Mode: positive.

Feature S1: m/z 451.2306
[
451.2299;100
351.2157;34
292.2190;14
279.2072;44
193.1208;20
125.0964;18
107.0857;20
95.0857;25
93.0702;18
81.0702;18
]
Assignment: Ion formula C22H36NaO8+; adduct and structure open. This ion alone may not settle the call. Estimated probability 0.94. It comes off at 4.8 min.
Peak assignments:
  451.2299 precursor
  193.1208 C10H18NaO2+
  107.0857 C8H11+
  95.0857 C7H11+
  93.0702 C7H9+
  81.0702 C6H9+

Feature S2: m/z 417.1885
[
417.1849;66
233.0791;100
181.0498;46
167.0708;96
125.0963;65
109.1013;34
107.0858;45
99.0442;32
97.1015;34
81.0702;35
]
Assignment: Ion C21H30NaO7+, likely [M+Na]+ of C21H30O7; structure open. A better scan would help confirm this. Estimated probability 0.83. It comes off at 4.8 min.
Peak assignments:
  417.1849 precursor
  233.0791 C11H14NaO4+
  181.0498 C9H9O4+
  167.0708 C9H11O3+
  109.1013 C8H13+
  107.0858 C8H11+
  99.0442 C5H7O2+
  97.1015 C7H13+
  81.0702 C6H9+

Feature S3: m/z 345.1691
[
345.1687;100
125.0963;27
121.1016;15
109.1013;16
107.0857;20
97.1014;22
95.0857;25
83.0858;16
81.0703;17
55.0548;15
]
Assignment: Ion formula C20H25O5+; adduct and structure open. A better scan would help confirm this. Estimated probability 0.96. It comes off at 4.8 min.
Peak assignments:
  345.1687 precursor
  109.1013 C8H13+
  107.0857 C8H11+
  97.1014 C7H13+
  95.0857 C7H11+
  83.0858 C6H11+
  81.0703 C6H9+
  55.0548 C4H7+

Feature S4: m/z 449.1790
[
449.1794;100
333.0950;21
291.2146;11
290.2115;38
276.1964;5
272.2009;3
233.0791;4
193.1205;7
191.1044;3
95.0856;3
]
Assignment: Best ion formula, uncertain: C21H30NaO9+. A better scan would help confirm this. It comes off at 4.8 min.

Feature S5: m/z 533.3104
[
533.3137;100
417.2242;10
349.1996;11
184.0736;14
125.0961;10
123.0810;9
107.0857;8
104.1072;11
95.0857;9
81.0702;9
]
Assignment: Low-mass fragments fit 107.0857 C8H11+, 104.1072 C5H14NO+, 95.0857 C7H11+, 81.0702 C6H9+. It comes off at 4.8 min.

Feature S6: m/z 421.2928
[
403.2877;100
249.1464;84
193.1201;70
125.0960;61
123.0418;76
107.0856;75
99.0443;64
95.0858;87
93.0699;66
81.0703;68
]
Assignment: Low-mass fragments fit 107.0856 C8H11+, 99.0443 C5H7O2+, 95.0858 C7H11+, 93.0699 C7H9+, 81.0703 C6H9+. It comes off at 4.8 min.

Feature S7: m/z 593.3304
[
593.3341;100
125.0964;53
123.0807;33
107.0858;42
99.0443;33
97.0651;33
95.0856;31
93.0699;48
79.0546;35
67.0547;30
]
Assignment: Best ion formula, uncertain: C33H45N4O6+. A better scan would help confirm this. Estimated probability 0.53. It comes off at 4.8 min.
Possible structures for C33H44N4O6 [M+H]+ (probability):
  Urobilinogen, CCC1=C(C)C(Cc2[nH]c(Cc3[nH]c(CC4NC(=O)C(C)=C4CC)c(C)c3CCC(=O)O)c(CCC(=O)O)c2C)NC1=O: 0.27
  CCC1=C(C)C(Cc2[nH]c(Cc3[nH]c(CC4NC(=O)C(CC)=C4C)c(C)c3CCC(=O)O)c(CCC(=O)O)c2C)NC1=O: 0.04
  other: 0.69
Peak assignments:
  593.3341 precursor
  107.0858 C8H11+
  99.0443 C5H7O2+
  97.0651 C6H9O+
  95.0856 C7H11+
  93.0699 C7H9+
  79.0546 C6H7+
  67.0547 C5H7+

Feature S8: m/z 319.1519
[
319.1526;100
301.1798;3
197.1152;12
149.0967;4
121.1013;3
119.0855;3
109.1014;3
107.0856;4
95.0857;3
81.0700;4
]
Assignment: Best ion formula, uncertain: C16H24NaO5+. Estimated probability 0.59. It comes off at 4.8 min.
Peak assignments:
  319.1526 precursor
  197.1152 C9H18NaO3+
  149.0967 C10H13O+
  119.0855 C9H11+
  109.1014 C8H13+
  107.0856 C8H11+
  95.0857 C7H11+
  81.0700 C6H9+

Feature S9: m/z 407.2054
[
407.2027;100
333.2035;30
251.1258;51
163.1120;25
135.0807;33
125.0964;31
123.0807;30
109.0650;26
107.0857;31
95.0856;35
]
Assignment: Best ion formula, uncertain: C20H32NaO7+. A better scan would help confirm this. Estimated probability 0.80. It comes off at 4.8 min.
Peak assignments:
  407.2027 precursor
  333.2035 C18H30NaO4+ (C2H2O3 lost)
  251.1258 C12H20NaO4+
  163.1120 C11H15O+
  109.0650 C7H9O+
  107.0857 C8H11+
  95.0856 C7H11+

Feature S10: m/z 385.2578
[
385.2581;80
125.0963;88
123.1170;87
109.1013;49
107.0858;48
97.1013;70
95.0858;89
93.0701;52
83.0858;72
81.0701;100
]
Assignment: Best ion formula, uncertain: C21H37O6+. Estimated probability 0.81. It comes off at 4.8 min.
Peak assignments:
  385.2581 precursor
  123.1170 C9H15+
  109.1013 C8H13+
  107.0858 C8H11+
  97.1013 C7H13+
  95.0858 C7H11+
  93.0701 C7H9+
  83.0858 C6H11+
  81.0701 C6H9+

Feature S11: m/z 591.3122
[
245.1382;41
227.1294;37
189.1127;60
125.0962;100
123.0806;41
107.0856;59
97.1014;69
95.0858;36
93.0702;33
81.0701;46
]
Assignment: Low-mass fragments fit 107.0856 C8H11+, 97.1014 C7H13+, 95.0858 C7H11+, 93.0702 C7H9+, 81.0701 C6H9+. Formula candidates: C27H47N2O12+ 0.25. It comes off at 4.8 min.

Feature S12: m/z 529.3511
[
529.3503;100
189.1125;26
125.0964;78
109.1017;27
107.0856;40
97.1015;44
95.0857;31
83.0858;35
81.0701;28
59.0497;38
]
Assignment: Formula candidates: C32H49O6+ 0.54. Assuming C32H49O6+: assigned ions: 189.1125 C9H17O4+, 109.1017 C8H13+, 107.0856 C8H11+, 97.1015 C7H13+, 95.0857 C7H11+, 83.0858 C6H11+, 81.0701 C6H9+, 59.0497 C3H7O+. It comes off at 4.8 min.

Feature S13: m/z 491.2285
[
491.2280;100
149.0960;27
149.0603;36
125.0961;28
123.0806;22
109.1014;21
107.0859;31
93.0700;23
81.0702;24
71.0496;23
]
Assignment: Formula candidates: C26H35O9+ 0.78. If right, neutral C26H34O9, [M+H]+. Assuming C26H35O9+: assigned ions: 149.0960 C10H13O+, 149.0603 C9H9O2+, 109.1014 C8H13+, 107.0859 C8H11+, 93.0700 C7H9+, 81.0702 C6H9+, 71.0496 C4H7O+. It comes off at 4.9 min.

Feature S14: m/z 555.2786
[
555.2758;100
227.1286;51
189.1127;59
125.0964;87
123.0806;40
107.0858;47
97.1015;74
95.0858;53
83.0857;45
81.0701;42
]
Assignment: Low-mass fragments fit 107.0858 C8H11+, 97.1015 C7H13+, 95.0858 C7H11+, 83.0857 C6H11+, 81.0701 C6H9+. Formula candidates: C28H43O11+ 0.39. It comes off at 4.9 min.

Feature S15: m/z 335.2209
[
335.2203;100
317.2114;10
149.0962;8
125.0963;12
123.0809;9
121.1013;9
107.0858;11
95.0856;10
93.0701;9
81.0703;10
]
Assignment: Best ion formula, uncertain: C18H32NaO4+. Estimated probability 0.56. It comes off at 4.9 min.
Peak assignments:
  335.2203 precursor
  149.0962 C10H13O+
  107.0858 C8H11+
  95.0856 C7H11+
  93.0701 C7H9+
  81.0703 C6H9+

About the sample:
Mass spectrometer: Q Exactive
Sample metadata: run type: blank; method: C18 RP-UHPLC Q Exactive positive
Data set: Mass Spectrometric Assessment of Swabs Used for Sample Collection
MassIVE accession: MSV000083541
